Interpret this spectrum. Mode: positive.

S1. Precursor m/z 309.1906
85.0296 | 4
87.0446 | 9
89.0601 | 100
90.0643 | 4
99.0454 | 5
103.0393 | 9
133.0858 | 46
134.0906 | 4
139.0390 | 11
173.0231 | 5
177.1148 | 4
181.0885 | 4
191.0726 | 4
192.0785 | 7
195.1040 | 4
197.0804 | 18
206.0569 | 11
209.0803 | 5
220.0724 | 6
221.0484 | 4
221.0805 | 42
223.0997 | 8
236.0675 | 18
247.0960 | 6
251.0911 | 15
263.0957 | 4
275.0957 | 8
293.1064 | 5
Best ion formula, uncertain: C14H29O7+. Confidence 0.89. Eluted at 1.8 min.
Peak formulas, by exact mass: 139.0390 C7H7O3+ | 103.0393 C4H7O3+ | 89.0601 C4H9O2+ | 87.0446 C4H7O2+
Candidates, with the chance of each: heptaethylene glycol, OCCOCCOCCOCCOCCOCCOCCO as [M+H-H2O]+, p=30% | 21-Crown-7, C1COCCOCCOCCOCCOCCOCCO1 as [M+H]+, p=11% | other, p=59%

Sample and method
Listed for the study as a whole: Homo sapiens, environmental samples
Mass spectrometer: Orbitrap (Q-Exactive)
Study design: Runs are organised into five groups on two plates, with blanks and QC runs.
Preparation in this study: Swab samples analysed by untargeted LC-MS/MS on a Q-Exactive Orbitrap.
Material: swab
MassIVE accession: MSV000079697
